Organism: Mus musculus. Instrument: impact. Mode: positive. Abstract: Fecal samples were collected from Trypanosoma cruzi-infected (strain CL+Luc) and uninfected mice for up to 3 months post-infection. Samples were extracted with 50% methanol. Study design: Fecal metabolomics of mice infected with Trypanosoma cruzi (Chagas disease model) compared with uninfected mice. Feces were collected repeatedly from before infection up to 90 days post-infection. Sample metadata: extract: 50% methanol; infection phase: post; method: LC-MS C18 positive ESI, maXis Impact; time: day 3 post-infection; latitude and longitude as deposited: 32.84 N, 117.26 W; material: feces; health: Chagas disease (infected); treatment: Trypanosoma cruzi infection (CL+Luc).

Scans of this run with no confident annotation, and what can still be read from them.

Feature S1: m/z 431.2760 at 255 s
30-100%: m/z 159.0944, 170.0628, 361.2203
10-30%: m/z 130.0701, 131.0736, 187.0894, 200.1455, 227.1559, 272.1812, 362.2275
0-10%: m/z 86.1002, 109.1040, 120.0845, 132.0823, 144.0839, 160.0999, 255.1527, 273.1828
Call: By mass alone: 132.0823 C9H10N+. No confident formula. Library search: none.

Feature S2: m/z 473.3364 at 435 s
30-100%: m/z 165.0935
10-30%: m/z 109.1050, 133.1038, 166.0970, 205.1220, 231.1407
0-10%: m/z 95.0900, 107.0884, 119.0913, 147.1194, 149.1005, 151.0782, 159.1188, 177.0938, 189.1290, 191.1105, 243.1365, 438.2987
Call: By mass alone: 159.1188 C12H15+. No confident formula. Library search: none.

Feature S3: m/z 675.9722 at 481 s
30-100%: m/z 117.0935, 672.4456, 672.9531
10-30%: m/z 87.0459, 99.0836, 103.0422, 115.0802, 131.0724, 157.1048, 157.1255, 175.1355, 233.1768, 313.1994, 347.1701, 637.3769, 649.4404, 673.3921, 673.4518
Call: By mass alone: 87.0459 C4H7O2+. No confident formula. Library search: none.

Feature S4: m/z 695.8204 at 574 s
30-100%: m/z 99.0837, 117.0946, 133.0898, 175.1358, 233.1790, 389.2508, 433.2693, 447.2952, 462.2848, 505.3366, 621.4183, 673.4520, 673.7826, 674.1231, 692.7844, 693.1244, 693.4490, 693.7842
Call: No confident formula. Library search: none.

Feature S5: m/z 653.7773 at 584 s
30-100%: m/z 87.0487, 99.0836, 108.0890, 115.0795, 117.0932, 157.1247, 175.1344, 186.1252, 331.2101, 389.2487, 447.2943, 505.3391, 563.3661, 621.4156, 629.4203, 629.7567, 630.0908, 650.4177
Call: By mass alone: 157.1247 C9H17O2+, 117.0932 C6H13O2+. No confident formula. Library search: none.

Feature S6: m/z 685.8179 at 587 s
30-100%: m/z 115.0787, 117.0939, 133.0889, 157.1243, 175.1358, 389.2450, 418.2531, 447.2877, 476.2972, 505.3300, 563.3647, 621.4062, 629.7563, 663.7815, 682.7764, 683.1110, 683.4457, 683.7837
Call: Precursor loses C4H8 to 629.7563. By mass alone: 157.1243 C9H17O2+. No confident formula. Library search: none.

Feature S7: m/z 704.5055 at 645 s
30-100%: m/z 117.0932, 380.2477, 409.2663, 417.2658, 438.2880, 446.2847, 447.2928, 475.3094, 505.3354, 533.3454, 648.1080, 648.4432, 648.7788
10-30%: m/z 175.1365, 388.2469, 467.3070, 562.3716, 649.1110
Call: Precursor loses C4H8 to 648.4432. By mass alone: 117.0932 C6H13O2+. No confident formula. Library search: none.
